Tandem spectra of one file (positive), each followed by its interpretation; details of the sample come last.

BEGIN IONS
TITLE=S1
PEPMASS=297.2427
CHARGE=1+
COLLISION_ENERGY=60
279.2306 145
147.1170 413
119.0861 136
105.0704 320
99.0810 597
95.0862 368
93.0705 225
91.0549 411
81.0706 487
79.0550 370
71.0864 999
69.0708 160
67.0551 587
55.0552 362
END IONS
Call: Tentatively the lipid FA 18:2;O (C18H32O3, [M+H]+). RT 505 s.
Peaks:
- 147.1170 = C11H15+ (loss of C7H18O3)
- 119.0861 = C9H11+ (loss of C9H22O3)
- 105.0704 = C8H9+ (loss of C10H24O3)
- 99.0810 = C6H11O+ (loss of C12H22O2)
- 95.0862 = C7H11+
- 93.0705 = C7H9+
- 91.0549 = C7H7+
- 81.0706 = C6H9+
- 79.0550 = C6H7+
- 71.0864 = C5H11+
- 69.0708 = C5H9+
- 67.0551 = C5H7+
- 55.0552 = C4H7+

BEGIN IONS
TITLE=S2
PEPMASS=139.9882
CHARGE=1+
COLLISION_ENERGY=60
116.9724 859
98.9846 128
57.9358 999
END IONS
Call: Likely inorganic or metal-containing ion. RT 489 s.

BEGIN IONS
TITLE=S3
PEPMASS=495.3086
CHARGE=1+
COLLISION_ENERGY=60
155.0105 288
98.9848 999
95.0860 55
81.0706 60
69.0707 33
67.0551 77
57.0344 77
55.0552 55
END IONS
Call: Likely formula C24H47O8P ([M+H]+, ion C24H48O8P+). Likely class: Glycerophospholipids. RT 552 s.
Peaks:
- 155.0105 = C3H8O5P+
- 98.9848 = H4O4P+
- 95.0860 = C7H11+
- 81.0706 = C6H9+
- 67.0551 = C5H7+
- 57.0344 = C3H5O+
- 55.0552 = C4H7+

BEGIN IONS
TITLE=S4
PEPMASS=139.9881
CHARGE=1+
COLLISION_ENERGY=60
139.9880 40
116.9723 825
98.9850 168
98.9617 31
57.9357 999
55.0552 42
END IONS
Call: Likely inorganic or metal-containing ion. RT 474 s.

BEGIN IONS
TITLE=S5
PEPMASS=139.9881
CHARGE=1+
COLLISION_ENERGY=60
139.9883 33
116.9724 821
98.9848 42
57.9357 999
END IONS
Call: Likely inorganic or metal-containing ion. RT 601 s.

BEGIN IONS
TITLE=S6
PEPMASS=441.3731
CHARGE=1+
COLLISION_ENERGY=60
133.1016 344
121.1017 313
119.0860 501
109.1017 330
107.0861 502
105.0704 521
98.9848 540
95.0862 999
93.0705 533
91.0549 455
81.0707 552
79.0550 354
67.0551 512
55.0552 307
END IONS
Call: Likely formula C30H48O2 ([M+H]+, ion C30H49O2+). Likely class: Prenol lipids. RT 569 s.
Peaks:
- 133.1016 = C10H13+
- 121.1017 = C9H13+
- 119.0860 = C9H11+
- 109.1017 = C8H13+
- 107.0861 = C8H11+
- 105.0704 = C8H9+
- 95.0862 = C7H11+
- 93.0705 = C7H9+
- 91.0549 = C7H7+
- 81.0707 = C6H9+
- 79.0550 = C6H7+
- 67.0551 = C5H7+
- 55.0552 = C4H7+
Possible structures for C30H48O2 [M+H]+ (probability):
- 8% Soyaspongenol C, CC1(C)C=CC2(C)CCC3(C)C(=CCC4C5(C)CCC(O)C(C)(CO)C5CCC43C)C2C1
- 8% betulone, C=C(C)C1CCC2(CO)CCC3(C)C(CCC4C5(C)CCC(=O)C(C)(C)C5CCC43C)C12
- 6% allobetulone, CC1(C)CCC23CCC4(C)C(CCC5C6(C)CCC(=O)C(C)(C)C6CCC54C)C2C1OC3
- 78% other

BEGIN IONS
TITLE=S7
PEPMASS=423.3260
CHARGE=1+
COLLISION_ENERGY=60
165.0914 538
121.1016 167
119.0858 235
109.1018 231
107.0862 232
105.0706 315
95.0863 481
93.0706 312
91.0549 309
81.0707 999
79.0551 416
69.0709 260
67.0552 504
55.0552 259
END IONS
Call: The ion is C29H43O2+. Likely class: Prenol lipids. RT 516 s.
Peaks:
- 165.0914 = C10H13O2+
- 121.1016 = C9H13+
- 119.0858 = C9H11+
- 109.1018 = C8H13+
- 107.0862 = C8H11+
- 105.0706 = C8H9+
- 95.0863 = C7H11+
- 93.0706 = C7H9+
- 91.0549 = C7H7+
- 81.0707 = C6H9+
- 79.0551 = C6H7+
- 69.0709 = C5H9+
- 67.0552 = C5H7+
- 55.0552 = C4H7+
Possible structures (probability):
- 30% Vatiquinone, CC(C)=CCCC(C)=CCCC(C)=CCCC(C)(O)CCC1=C(C)C(=O)C(C)=C(C)C1=O as [M+H-H2O]+
- 30% CC(C)=CCCC(C)=CC=CC(C)=CCCC1(C)CCc2c(C)c(O)c(C)c(C)c2O1 as [M+H]+
- 12% CC(C=CC1C(C)CCCC1(C)C)=CC=CC1(C)CCc2c(C)c(O)c(C)c(C)c2O1 as [M+H]+
- 28% other

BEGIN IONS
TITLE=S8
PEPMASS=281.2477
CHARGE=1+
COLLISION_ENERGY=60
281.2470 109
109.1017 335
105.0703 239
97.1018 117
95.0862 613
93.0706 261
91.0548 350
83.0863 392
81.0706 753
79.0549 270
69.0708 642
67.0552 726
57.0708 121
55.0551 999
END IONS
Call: The ion is C18H33O2+. Likely class: Fatty Acyls. RT 496 s.
Peaks:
- 281.2470 = C18H33O2+ (precursor)
- 109.1017 = C8H13+ (loss of C10H20O2)
- 105.0703 = C8H9+ (loss of C10H24O2)
- 97.1018 = C7H13+ (loss of C11H20O2)
- 95.0862 = C7H11+ (loss of C11H22O2)
- 93.0706 = C7H9+ (loss of C11H24O2)
- 91.0548 = C7H7+ (loss of C11H26O2)
- 83.0863 = C6H11+ (loss of C12H22O2)
- 81.0706 = C6H9+
- 79.0549 = C6H7+
- 69.0708 = C5H9+
- 67.0552 = C5H7+
- 57.0708 = C4H9+
- 55.0551 = C4H7+

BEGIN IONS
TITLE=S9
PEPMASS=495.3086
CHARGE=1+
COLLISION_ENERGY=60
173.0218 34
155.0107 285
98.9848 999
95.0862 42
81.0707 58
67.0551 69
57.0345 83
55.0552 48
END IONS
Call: Likely formula C24H47O8P ([M+H]+, ion C24H48O8P+). Likely class: Glycerophospholipids. RT 541 s.
Peaks:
- 155.0107 = C3H8O5P+
- 98.9848 = H4O4P+
- 95.0862 = C7H11+
- 81.0707 = C6H9+
- 67.0551 = C5H7+
- 57.0345 = C3H5O+
- 55.0552 = C4H7+

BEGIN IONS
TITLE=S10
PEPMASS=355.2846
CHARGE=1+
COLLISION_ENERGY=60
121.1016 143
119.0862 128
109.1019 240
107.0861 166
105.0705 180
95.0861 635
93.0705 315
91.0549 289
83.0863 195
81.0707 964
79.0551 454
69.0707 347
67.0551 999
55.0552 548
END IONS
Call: Likely formula C21H38O4 ([M+H]+, ion C21H39O4+). RT 591 s.
Peaks:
- 121.1016 = C9H13+
- 119.0862 = C9H11+
- 109.1019 = C8H13+
- 107.0861 = C8H11+
- 105.0705 = C8H9+
- 95.0861 = C7H11+
- 93.0705 = C7H9+
- 91.0549 = C7H7+
- 83.0863 = C6H11+
- 81.0707 = C6H9+
- 79.0551 = C6H7+
- 69.0707 = C5H9+
- 67.0551 = C5H7+
- 55.0552 = C4H7+

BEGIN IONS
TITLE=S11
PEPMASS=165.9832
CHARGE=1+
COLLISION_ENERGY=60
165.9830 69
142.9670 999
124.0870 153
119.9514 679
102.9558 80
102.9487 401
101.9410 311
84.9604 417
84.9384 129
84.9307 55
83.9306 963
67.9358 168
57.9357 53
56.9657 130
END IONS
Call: Likely inorganic or metal-containing ion. RT 494 s.

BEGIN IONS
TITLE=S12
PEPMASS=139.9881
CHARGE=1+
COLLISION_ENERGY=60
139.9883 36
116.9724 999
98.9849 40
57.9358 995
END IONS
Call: Likely inorganic or metal-containing ion. RT 576 s.

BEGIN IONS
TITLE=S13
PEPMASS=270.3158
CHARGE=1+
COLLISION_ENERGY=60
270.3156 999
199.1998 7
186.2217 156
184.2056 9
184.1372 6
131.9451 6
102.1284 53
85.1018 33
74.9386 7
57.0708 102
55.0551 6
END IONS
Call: The ion is C18H40N+. Likely class: Organonitrogen compounds. RT 606 s.
Peaks:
- 270.3156 = C18H40N+ (precursor)
- 102.1284 = C6H16N+ (loss of C12H24)
- 85.1018 = C6H13+ (loss of C12H27N)
- 57.0708 = C4H9+
- 55.0551 = C4H7+

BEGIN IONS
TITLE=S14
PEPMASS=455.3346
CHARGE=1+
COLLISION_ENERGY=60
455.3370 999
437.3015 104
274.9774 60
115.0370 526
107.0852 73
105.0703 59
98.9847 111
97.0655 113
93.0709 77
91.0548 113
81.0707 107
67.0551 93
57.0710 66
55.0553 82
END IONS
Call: Likely formula C24H48O6 ([M+Na]+, ion C24H48NaO6+). This scan alone may not settle the call. RT 567 s.
Peaks:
- 455.3370 = C24H48NaO6+ (precursor)
- 115.0370 = C3H8NaO3+
- 107.0852 = C8H11+
- 105.0703 = C8H9+
- 97.0655 = C6H9O+
- 93.0709 = C7H9+
- 91.0548 = C7H7+
- 81.0707 = C6H9+
- 67.0551 = C5H7+
- 57.0710 = C4H9+
- 55.0553 = C4H7+

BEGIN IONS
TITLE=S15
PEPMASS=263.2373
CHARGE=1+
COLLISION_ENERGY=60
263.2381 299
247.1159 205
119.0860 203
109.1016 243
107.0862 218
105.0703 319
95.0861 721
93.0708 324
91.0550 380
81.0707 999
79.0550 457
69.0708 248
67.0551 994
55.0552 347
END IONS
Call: The ion is C18H31O+. Likely class: Fatty Acyls. RT 498 s.
Peaks:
- 263.2381 = C18H31O+ (precursor)
- 119.0860 = C9H11+ (loss of C9H20O)
- 109.1016 = C8H13+ (loss of C10H18O)
- 107.0862 = C8H11+ (loss of C10H20O)
- 105.0703 = C8H9+ (loss of C10H22O)
- 95.0861 = C7H11+ (loss of C11H20O)
- 93.0708 = C7H9+ (loss of C11H22O)
- 91.0550 = C7H7+ (loss of C11H24O)
- 81.0707 = C6H9+ (loss of C12H22O)
- 79.0550 = C6H7+ (loss of C12H24O)
- 69.0708 = C5H9+ (loss of C13H22O)
- 67.0551 = C5H7+ (loss of C13H24O)
- 55.0552 = C4H7+

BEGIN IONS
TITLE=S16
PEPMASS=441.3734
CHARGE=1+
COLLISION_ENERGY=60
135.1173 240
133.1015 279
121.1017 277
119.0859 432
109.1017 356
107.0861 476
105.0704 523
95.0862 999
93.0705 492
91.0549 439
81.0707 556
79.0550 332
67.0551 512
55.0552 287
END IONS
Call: Likely formula C30H48O2 ([M+H]+, ion C30H49O2+). Likely class: Prenol lipids. RT 522 s.
Peaks:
- 135.1173 = C10H15+
- 133.1015 = C10H13+
- 121.1017 = C9H13+
- 119.0859 = C9H11+
- 109.1017 = C8H13+
- 107.0861 = C8H11+
- 105.0704 = C8H9+
- 95.0862 = C7H11+
- 93.0705 = C7H9+
- 91.0549 = C7H7+
- 81.0707 = C6H9+
- 79.0550 = C6H7+
- 67.0551 = C5H7+
- 55.0552 = C4H7+
Possible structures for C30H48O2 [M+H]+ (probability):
- 8% Soyaspongenol C, CC1(C)C=CC2(C)CCC3(C)C(=CCC4C5(C)CCC(O)C(C)(CO)C5CCC43C)C2C1
- 8% betulone, C=C(C)C1CCC2(CO)CCC3(C)C(CCC4C5(C)CCC(=O)C(C)(C)C5CCC43C)C12
- 6% allobetulone, CC1(C)CCC23CCC4(C)C(CCC5C6(C)CCC(=O)C(C)(C)C6CCC54C)C2C1OC3
- 78% other

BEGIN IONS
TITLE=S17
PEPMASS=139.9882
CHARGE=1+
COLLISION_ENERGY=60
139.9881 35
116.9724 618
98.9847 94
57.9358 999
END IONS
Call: Likely inorganic or metal-containing ion. RT 513 s.

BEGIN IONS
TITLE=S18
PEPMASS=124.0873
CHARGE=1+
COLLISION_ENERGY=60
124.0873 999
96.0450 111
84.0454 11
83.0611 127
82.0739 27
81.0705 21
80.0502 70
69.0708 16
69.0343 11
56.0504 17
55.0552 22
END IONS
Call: Tentative composition C6H10N3+. RT 559 s.
Peaks:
- 124.0873 = C6H10N3+ (precursor)
- 83.0611 = C4H7N2+ (loss of C2H3N)
- 80.0502 = C5H6N+ (loss of CH4N2)
- 69.0708 = C5H9+ (loss of CHN3)
- 56.0504 = C3H6N+ (loss of C3H4N2)
- 55.0552 = C4H7+ (loss of C2H3N3)

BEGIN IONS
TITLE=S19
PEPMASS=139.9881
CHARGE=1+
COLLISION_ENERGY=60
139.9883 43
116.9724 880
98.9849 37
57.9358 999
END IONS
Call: Likely inorganic or metal-containing ion. RT 589 s.

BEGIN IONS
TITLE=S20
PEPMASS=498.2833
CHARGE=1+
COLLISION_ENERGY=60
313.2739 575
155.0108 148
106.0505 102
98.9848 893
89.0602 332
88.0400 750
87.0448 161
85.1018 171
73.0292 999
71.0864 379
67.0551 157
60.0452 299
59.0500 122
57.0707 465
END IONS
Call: Tentatively the lipid LPS 16:0 (C22H44NO9P, [M+H]+). The spectrum may be mixed. RT 500 s.
Peaks:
- 155.0108 = C3H8O5P+
- 106.0505 = C3H8NO3+
- 98.9848 = H4O4P+
- 89.0602 = C4H9O2+
- 88.0400 = C3H6NO2+
- 87.0448 = C4H7O2+
- 85.1018 = C6H13+
- 73.0292 = C3H5O2+
- 71.0864 = C5H11+
- 67.0551 = C5H7+
- 60.0452 = C2H6NO+
- 59.0500 = C3H7O+
- 57.0707 = C4H9+

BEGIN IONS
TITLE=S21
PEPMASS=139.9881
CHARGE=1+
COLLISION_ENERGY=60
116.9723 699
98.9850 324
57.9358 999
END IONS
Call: Likely inorganic or metal-containing ion. RT 537 s.

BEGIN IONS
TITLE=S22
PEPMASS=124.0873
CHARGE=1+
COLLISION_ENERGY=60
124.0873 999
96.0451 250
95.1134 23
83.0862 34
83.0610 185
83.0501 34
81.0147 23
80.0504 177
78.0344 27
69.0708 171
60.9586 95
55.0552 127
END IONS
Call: The ion is C6H10N3+. This scan alone may not settle the call. RT 487 s.
Peaks:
- 124.0873 = C6H10N3+ (precursor)
- 83.0610 = C4H7N2+ (loss of C2H3N)
- 80.0504 = C5H6N+ (loss of CH4N2)
- 78.0344 = C5H4N+ (loss of CH6N2)
- 69.0708 = C5H9+ (loss of CHN3)
- 55.0552 = C4H7+ (loss of C2H3N3)

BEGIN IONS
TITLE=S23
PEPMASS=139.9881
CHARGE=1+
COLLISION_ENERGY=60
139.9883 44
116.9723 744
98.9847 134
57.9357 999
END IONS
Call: Likely inorganic or metal-containing ion. RT 550 s.

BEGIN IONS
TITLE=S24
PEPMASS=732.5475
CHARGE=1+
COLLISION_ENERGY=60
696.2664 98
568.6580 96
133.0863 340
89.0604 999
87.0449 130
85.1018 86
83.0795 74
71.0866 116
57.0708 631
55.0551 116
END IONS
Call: Tentatively CCCCCCCCCCCCOCCOCCOCCOCCOCCOCCOCCOCCOCCOCCOCCOCCO or a related isomer (C36H74O13, [M+NH4]+). Likely class: Organooxygen compounds. RT 574 s.
Peaks:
- 133.0863 = C6H13O3+
- 89.0604 = C4H9O2+
- 87.0449 = C4H7O2+
- 85.1018 = C6H13+
- 71.0866 = C5H11+
- 57.0708 = C4H9+
- 55.0551 = C4H7+
Possible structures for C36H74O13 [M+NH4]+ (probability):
- 53% CCCCCCCCCCCCOCCOCCOCCOCCOCCOCCOCCOCCOCCOCCOCCOCCO
- 47% other

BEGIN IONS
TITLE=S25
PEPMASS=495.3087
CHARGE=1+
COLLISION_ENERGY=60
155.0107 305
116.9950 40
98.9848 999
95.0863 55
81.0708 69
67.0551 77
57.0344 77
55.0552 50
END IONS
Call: Likely formula C24H47O8P ([M+H]+, ion C24H48O8P+). Likely class: Glycerophospholipids. RT 518 s.
Peaks:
- 155.0107 = C3H8O5P+
- 98.9848 = H4O4P+
- 95.0863 = C7H11+
- 81.0708 = C6H9+
- 67.0551 = C5H7+
- 57.0344 = C3H5O+
- 55.0552 = C4H7+

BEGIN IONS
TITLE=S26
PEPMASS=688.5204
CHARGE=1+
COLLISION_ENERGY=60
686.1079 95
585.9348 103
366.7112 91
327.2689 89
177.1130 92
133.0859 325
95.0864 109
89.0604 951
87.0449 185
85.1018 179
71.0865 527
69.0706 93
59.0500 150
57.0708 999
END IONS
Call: Tentatively CCCCCCCCCCCCOCCOCCOCCOCCOCCOCCOCCOCCOCCOCCOCCO or a related isomer (C34H70O12, [M+NH4]+). Likely class: Organooxygen compounds. RT 576 s.
Peaks:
- 177.1130 = C8H17O4+
- 133.0859 = C6H13O3+
- 95.0864 = C7H11+
- 89.0604 = C4H9O2+
- 87.0449 = C4H7O2+
- 85.1018 = C6H13+
- 71.0865 = C5H11+
- 69.0706 = C5H9+
- 59.0500 = C3H7O+
- 57.0708 = C4H9+
Possible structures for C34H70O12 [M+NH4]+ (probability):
- 54% CCCCCCCCCCCCOCCOCCOCCOCCOCCOCCOCCOCCOCCOCCOCCO
- 46% other

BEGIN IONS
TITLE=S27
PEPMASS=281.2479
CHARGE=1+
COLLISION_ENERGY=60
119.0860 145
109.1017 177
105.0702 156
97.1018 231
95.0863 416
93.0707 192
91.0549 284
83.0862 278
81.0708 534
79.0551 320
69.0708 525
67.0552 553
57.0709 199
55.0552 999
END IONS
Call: The ion is C18H33O2+. Likely class: Fatty Acyls. RT 580 s.
Peaks:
- 119.0860 = C9H11+ (loss of C9H22O2)
- 109.1017 = C8H13+ (loss of C10H20O2)
- 105.0702 = C8H9+ (loss of C10H24O2)
- 97.1018 = C7H13+ (loss of C11H20O2)
- 95.0863 = C7H11+ (loss of C11H22O2)
- 93.0707 = C7H9+ (loss of C11H24O2)
- 91.0549 = C7H7+ (loss of C11H26O2)
- 83.0862 = C6H11+ (loss of C12H22O2)
- 81.0708 = C6H9+
- 79.0551 = C6H7+
- 69.0708 = C5H9+
- 67.0552 = C5H7+
- 57.0709 = C4H9+
- 55.0552 = C4H7+

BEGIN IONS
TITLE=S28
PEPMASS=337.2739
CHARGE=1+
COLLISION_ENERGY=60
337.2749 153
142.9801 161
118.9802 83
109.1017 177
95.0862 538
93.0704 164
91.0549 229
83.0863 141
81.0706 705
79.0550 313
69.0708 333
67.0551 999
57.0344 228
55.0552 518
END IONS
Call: Tentatively the lipid MG 18:2 (C21H38O4, [M+H-H2O]+). RT 591 s.
Peaks:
- 337.2749 = C21H37O3+ (precursor)
- 109.1017 = C8H13+
- 95.0862 = C7H11+
- 93.0704 = C7H9+
- 91.0549 = C7H7+
- 83.0863 = C6H11+
- 81.0706 = C6H9+
- 79.0550 = C6H7+
- 69.0708 = C5H9+
- 67.0551 = C5H7+
- 57.0344 = C3H5O+
- 55.0552 = C4H7+

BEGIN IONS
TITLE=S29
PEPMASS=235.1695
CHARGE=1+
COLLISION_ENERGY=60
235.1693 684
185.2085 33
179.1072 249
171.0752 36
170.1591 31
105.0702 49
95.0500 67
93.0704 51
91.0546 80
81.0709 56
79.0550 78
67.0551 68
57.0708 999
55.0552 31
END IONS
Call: [M+H]+ of C15H22O2, probably 3,5-Ditert-butyl-4-hydroxybenzaldehyde, CC(C)(C)c1cc(C=O)cc(C(C)(C)C)c1O. RT 485 s.
Peaks:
- 235.1693 = C15H23O2+ (precursor)
- 179.1072 = C11H15O2+ (*c1cc(C=O)cc(C(C)(C)C)c1O)
- 105.0702 = C8H9+ (loss of C7H14O2)
- 95.0500 = C6H7O+ (loss of C9H16O)
- 93.0704 = C7H9+ (loss of C8H14O2)
- 91.0546 = C7H7+ benzyl/tropylium
- 81.0709 = C6H9+ (loss of C9H14O2)
- 79.0550 = C6H7+ (loss of C9H16O2)
- 67.0551 = C5H7+ (loss of C10H16O2)
- 57.0708 = C4H9+ (*C(C)(C)C)
Possible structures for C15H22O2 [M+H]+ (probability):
- 79% 3,5-Ditert-butyl-4-hydroxybenzaldehyde, CC(C)(C)c1cc(C=O)cc(C(C)(C)C)c1O
- 6% 3,5-Di-tert-butylsalicylaldehyde, CC(C)(C)c1cc(C=O)c(O)c(C(C)(C)C)c1
- 15% other

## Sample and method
Mass spectrometer: Thermo Q Exactive Orbitrap
This injection: run type: pooled QC; chromatography: Reversed phase; ACQUITY UPLC HSS T3 (100 x 2.1mm, 1.8um); duration: 2 weeks; material: Feces
Project: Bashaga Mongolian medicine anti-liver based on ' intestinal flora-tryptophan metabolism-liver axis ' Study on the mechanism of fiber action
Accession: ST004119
